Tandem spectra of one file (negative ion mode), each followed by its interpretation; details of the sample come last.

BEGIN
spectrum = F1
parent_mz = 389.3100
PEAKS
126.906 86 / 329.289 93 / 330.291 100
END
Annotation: Ion formula probably C22H45O3S-. Another ion of the same compound would help confirm this. Much of the strong signal is not assigned to this ion. Eluted at 8.8 min.

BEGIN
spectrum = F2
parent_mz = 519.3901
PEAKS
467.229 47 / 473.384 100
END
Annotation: Ion formula probably C28H55O8-. Estimated probability 0.67. Eluted at 8.9 min.
Peak assignments: 473.384 = C27H53O6- (loss of CH2O2)

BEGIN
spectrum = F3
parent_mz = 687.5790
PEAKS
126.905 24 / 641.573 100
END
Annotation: Ion formula probably C40H79O8-. A better scan would help confirm this. Estimated probability 0.70. Eluted at 9.0 min.
Peak assignments: 641.573 = C39H77O6- (loss of CH2O2)

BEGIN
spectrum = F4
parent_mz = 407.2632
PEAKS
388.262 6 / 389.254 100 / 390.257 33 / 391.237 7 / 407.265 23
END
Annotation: Ion formula probably C24H39O3S-. A better scan would help confirm this. Eluted at 8.4 min.

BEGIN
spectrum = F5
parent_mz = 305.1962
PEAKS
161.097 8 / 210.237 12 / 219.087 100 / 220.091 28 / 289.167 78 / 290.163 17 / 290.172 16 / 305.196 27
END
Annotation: Ion formula probably C15H29O6-. A better scan would help confirm this. Estimated probability 0.79. Eluted at 8.7 min.
Peak assignments: 305.196 = precursor; 289.167 = C14H25O6- (loss of CH4); 219.087 = C9H15O6- (loss of C6H14); 161.097 = C11H13O-

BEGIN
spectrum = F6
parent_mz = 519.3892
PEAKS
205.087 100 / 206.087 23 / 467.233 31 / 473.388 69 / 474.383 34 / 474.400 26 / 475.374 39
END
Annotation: Ion formula probably C28H55O8-. A better scan would help confirm this. Eluted at 8.9 min.

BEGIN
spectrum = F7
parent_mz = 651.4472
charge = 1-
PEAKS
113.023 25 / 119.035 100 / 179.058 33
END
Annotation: Ion formula probably C37H63O9-. A better scan would help confirm this. Estimated probability 0.74. Eluted at 9.0 min.
Peak assignments: 119.035 = C4H7O4-

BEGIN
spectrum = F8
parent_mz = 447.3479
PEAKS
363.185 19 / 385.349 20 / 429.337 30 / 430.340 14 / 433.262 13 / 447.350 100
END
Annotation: C28H47O4-; most likely C28H48O4 as [M-H]-. No structure assigned. Estimated probability 0.72. Eluted at 8.9 min.
Peak assignments: 447.350 = precursor; 429.337 = C28H45O3- (loss of H2O); 385.349 = C27H45O- (loss of CH2O3)

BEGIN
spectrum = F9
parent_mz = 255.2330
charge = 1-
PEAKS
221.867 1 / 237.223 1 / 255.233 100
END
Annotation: Composition C16H31O2-; not identified further. A better scan would help confirm this. Estimated probability 0.96. Eluted at 8.9 min.
Peak assignments: 255.233 = precursor; 237.223 = C16H29O- (loss of H2O)

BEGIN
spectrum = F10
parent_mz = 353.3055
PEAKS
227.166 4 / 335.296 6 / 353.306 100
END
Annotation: C22H41O3-; most likely C22H42O3 as [M-H]-. No structure assigned. Estimated probability 0.83. Eluted at 8.5 min.
Peak assignments: 353.306 = precursor; 335.296 = C22H39O2- (loss of H2O); 227.166 = C13H23O3-

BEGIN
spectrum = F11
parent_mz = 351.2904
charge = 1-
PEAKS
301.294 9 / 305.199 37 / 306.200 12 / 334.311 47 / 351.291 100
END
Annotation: Ion formula probably C22H39O3-. A better scan would help confirm this. Eluted at 8.8 min.

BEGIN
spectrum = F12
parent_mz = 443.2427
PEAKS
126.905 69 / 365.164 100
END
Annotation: Composition C26H35O6-; not identified further. A better scan would help confirm this. Much of the strong signal is not assigned to this ion. Eluted at 8.5 min.

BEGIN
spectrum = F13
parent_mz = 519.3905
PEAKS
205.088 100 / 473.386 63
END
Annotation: Ion formula probably C28H55O8-. Estimated probability 0.81. Eluted at 9.0 min.
Peak assignments: 473.386 = C27H53O6- (loss of CH2O2); 205.088 = C12H13O3-

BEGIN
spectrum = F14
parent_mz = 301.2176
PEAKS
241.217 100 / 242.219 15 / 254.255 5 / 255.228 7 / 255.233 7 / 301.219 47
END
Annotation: C20H29O2-; most likely C20H30O2 as [M-H]-. No structure assigned. Eluted at 8.5 min.

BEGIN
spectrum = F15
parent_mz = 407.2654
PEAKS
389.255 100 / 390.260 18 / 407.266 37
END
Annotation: Ion formula probably C20H39O8-. A better scan would help confirm this. Estimated probability 0.79. Eluted at 8.6 min.
Peak assignments: 407.266 = precursor; 389.255 = C20H37O7- (loss of H2O)

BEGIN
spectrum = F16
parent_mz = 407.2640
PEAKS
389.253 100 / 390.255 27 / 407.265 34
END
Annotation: Ion formula probably C20H39O8-. A better scan would help confirm this. Estimated probability 0.79. Eluted at 8.7 min.
Peak assignments: 407.265 = precursor; 389.253 = C20H37O7- (loss of H2O)

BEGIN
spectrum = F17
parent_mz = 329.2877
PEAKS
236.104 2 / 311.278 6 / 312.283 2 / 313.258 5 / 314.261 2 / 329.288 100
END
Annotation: Ion formula probably C20H41OS-. A better scan would help confirm this. Estimated probability 0.79. Eluted at 9.0 min.
Peak assignments: 329.288 = precursor; 313.258 = C19H37OS- (loss of CH4); 311.278 = C20H39S- (loss of H2O)

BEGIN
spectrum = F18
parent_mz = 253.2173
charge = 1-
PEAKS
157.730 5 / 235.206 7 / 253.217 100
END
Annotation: Composition C16H29O2-; not identified further. A better scan would help confirm this. Eluted at 8.3 min.

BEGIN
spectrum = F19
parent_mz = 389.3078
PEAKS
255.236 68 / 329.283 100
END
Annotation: Composition C25H41O3-; not identified further. A better scan would help confirm this. Eluted at 8.9 min.

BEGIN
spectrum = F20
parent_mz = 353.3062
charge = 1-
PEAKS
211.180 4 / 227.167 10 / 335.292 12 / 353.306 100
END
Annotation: Composition C22H41O3-; not identified further. A better scan would help confirm this. Eluted at 8.5 min.

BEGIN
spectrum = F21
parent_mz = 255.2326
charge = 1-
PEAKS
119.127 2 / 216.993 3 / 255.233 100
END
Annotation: Composition C16H31O2-; not identified further. A better scan would help confirm this. Eluted at 8.9 min.

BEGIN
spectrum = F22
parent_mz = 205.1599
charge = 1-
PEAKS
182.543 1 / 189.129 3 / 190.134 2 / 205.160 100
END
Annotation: [M-H]- of C14H22O; best candidate, uncertain: 2,4-di-tert-Butylphenol, CC(C)(C)c1ccc(O)c(C(C)(C)C)c1. Eluted at 8.3 min.

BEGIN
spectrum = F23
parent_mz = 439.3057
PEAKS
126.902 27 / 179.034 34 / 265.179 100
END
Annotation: Composition C25H43O6-; not identified further. A better scan would help confirm this. Eluted at 8.7 min.

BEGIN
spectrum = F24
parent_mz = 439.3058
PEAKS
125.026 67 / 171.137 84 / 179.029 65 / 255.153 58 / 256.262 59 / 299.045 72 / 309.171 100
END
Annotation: Ion formula probably C25H43O6-. A better scan would help confirm this. Much of the strong signal is not assigned to this ion. Eluted at 8.5 min.

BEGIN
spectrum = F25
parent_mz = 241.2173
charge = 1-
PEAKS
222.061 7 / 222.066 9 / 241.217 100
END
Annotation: Ion formula probably C15H29O2-. A better scan would help confirm this. Eluted at 8.3 min.

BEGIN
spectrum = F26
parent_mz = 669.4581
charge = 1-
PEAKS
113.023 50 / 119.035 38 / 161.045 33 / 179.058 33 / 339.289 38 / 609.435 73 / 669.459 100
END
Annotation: C37H65O10-; most likely C35H62O8 as [M+CH3COO]-. No structure assigned. Estimated probability 0.70. Eluted at 8.8 min.
Possible structures for C35H62O8 [M+CH3COO]- (probability): CCC(CCC(C)C1CCC2C3CC(O)C4(O)CC(OC5OC(CO)C(O)C(O)C5O)CCC4(C)C3CCC12C)C(C)C (0.13); something else (0.87)
Peak assignments: 669.459 = precursor; 609.435 = C35H61O8- (loss of C2H4O2); 161.045 = C6H9O5-; 119.035 = C4H7O4-

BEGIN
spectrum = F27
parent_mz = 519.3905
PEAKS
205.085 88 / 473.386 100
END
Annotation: Ion formula probably C28H55O8-. Estimated probability 0.81. Eluted at 8.9 min.
Peak assignments: 473.386 = C27H53O6- (loss of CH2O2)

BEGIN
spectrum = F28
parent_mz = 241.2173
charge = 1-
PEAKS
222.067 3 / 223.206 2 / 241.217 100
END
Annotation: C15H29O2-; most likely C15H30O2 as [M-H]-. No structure assigned. Eluted at 8.5 min.

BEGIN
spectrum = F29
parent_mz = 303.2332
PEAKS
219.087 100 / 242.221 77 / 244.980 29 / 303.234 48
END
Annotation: Composition C20H31O2-; not identified further. A better scan would help confirm this. Much of the strong signal is not assigned to this ion. Eluted at 8.4 min.

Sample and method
Species: Asparagopsis taxiformis
Acquired on: Bruker timsTOF
Study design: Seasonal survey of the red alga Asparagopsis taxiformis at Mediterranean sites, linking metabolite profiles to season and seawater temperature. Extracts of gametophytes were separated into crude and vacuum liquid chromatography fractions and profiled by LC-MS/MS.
Sampling year: 2021
Material: gametophyte thalli
Time: Summer
This injection: temp: 29; month: 8
Study: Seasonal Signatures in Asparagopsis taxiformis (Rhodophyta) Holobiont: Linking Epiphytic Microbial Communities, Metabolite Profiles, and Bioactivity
